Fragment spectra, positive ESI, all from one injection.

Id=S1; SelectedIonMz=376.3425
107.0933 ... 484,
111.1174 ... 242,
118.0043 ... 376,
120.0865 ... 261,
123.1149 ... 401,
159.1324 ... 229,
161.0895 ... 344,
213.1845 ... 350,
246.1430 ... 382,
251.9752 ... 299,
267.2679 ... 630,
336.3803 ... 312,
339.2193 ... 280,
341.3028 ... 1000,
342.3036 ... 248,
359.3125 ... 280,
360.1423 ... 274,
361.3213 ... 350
Best ion formula, uncertain: C21H46NO4+. Much of the strong signal is not assigned to this ion. Elutes at 8.1 min.

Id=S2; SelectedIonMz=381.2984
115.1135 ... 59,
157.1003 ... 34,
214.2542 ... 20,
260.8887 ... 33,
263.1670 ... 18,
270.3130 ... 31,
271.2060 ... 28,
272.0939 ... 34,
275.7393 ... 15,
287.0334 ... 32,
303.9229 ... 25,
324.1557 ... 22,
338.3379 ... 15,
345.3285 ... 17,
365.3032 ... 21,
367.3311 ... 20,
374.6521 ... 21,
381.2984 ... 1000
Ion formula C21H42NaO4+; adduct and structure open. Another ion of the same compound would help confirm this. Elutes at 8.1 min.

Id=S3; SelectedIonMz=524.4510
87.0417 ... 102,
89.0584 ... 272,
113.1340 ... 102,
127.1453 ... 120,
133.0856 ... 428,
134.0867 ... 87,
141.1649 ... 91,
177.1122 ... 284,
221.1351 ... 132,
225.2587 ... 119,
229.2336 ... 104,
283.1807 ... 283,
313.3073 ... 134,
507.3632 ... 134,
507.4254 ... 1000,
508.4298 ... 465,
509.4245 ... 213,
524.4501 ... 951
Ion formula C28H62NO7+; adduct and structure open. This scan alone may not settle the call. Elutes at 8.3 min.

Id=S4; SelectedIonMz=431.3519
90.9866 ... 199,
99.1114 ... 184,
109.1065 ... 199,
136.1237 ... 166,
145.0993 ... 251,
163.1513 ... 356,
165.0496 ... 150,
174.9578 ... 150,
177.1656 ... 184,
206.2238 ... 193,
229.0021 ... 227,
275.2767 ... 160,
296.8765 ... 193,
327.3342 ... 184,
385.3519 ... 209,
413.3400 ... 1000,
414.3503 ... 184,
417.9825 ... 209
Best ion formula, uncertain: C28H47O3+. Much of the strong signal is not assigned to this ion. Elutes at 8.3 min.

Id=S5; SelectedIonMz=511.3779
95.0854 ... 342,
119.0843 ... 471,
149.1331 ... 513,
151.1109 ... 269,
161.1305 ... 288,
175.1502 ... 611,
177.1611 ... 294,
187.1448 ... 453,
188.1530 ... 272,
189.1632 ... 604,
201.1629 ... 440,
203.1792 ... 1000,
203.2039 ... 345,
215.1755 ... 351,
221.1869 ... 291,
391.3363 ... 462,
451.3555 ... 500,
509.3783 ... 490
Ion formula C33H51O4+; adduct and structure open. Elutes at 8.3 min.

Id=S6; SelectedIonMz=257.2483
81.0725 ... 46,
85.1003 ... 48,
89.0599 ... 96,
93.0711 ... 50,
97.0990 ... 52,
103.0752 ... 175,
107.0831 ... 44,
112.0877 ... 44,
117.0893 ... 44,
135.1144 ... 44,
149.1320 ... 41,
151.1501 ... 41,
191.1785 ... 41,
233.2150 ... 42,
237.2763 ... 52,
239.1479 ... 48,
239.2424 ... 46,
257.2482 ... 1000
Ion formula C16H33O2+; adduct and structure open. Elutes at 7.9 min.

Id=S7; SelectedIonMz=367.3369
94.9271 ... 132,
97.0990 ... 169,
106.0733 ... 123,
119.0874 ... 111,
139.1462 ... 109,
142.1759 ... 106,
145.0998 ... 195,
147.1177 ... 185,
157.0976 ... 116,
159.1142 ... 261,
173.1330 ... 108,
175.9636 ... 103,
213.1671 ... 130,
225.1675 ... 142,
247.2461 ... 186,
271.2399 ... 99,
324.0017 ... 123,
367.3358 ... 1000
Best ion formula, uncertain: C27H43+. This scan alone may not settle the call. Much of the strong signal is not assigned to this ion. Elutes at 8.2 min.

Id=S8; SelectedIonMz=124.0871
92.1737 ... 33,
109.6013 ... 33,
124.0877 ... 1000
Best ion formula, uncertain: C6H10N3+. This scan alone may not settle the call. Elutes at 8.2 min.

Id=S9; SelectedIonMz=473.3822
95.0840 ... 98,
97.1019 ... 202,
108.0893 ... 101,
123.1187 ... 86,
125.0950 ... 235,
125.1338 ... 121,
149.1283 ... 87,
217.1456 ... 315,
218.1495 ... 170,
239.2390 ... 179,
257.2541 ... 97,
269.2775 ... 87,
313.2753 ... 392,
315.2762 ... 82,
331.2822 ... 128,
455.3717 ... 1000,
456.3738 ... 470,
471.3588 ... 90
Mass differences fit H2O to 455.3717. Low-mass fragments fit 149.1283 C6H17N2O2+. Elutes at 8.1 min.

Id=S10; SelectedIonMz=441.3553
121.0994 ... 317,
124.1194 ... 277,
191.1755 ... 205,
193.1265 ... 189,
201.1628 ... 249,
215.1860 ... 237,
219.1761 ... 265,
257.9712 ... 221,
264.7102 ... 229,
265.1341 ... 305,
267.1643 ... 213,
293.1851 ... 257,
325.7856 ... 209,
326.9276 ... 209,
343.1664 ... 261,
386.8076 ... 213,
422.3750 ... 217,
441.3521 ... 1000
Not annotated. Elutes at 8.3 min.

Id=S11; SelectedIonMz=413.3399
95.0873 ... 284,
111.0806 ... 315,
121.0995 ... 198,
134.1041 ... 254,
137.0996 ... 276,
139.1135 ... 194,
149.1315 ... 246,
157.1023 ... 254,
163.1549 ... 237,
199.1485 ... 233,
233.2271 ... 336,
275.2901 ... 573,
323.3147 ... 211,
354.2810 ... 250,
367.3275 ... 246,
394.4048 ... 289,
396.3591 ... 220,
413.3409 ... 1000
Best ion formula, uncertain: C28H45O2+. Another ion of the same compound would help confirm this. Much of the strong signal is not assigned to this ion. Elutes at 8.3 min.

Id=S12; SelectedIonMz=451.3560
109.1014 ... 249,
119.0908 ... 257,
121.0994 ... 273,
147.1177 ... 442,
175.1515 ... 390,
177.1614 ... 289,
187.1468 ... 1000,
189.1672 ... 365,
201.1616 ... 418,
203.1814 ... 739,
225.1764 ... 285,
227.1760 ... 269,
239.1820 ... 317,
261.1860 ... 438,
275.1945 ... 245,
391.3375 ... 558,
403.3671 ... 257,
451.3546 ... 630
Best ion formula, uncertain: C31H47O2+. This scan alone may not settle the call. Much of the strong signal is not assigned to this ion. Elutes at 8.3 min.

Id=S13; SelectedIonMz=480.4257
89.0590 ... 239,
107.0707 ... 96 "C4H11O3+",
117.0921 ... 230,
129.0579 ... 103,
133.0851 ... 322,
151.0953 ... 138,
177.1117 ... 173,
199.1458 ... 105,
217.1884 ... 95,
223.1229 ... 93,
226.2667 ... 100,
239.1508 ... 272,
308.0362 ... 105,
445.3798 ... 96,
463.4002 ... 1000 "C26H55O6+ (NH3 lost)",
464.4024 ... 418,
465.4064 ... 262,
480.4279 ... 103 "C26H58NO6+ (precursor)"
Likely formula C26H54O6 ([M+NH4]+, ion C26H58NO6+). Elutes at 8.3 min.
Possible structures for C26H54O6 [M+NH4]+ (probability): 2-[2-[2-[2-(2-hexadecoxyethoxy)ethoxy]ethoxy]ethoxy]ethanol, CCCCCCCCCCCCCCCCOCCOCCOCCOCCOCCO 38%; other 62%

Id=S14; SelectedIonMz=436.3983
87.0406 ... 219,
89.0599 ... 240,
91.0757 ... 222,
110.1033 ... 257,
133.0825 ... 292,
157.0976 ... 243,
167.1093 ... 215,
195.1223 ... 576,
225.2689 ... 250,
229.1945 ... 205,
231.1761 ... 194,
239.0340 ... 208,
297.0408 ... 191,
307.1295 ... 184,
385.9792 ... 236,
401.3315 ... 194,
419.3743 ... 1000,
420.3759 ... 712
Best ion formula, uncertain: C24H54NO5+. This scan alone may not settle the call. Much of the strong signal is not assigned to this ion. Elutes at 8.3 min.

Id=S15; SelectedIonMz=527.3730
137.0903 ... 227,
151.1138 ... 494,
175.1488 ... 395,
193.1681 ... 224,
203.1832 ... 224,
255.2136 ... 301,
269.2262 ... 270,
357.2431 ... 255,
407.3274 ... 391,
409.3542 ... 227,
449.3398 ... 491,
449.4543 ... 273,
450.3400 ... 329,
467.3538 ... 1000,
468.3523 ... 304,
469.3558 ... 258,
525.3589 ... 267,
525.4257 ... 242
Best ion formula, uncertain: C33H51O5+. Much of the strong signal is not assigned to this ion. Elutes at 8.2 min.

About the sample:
Organism: Homo sapiens
Instrument: maXis
Material: skin swab
Clinical group: healthy
Extract: ethanol-water (1:1)
Method: C18 reverse phase, ESI positive, maXis
Title: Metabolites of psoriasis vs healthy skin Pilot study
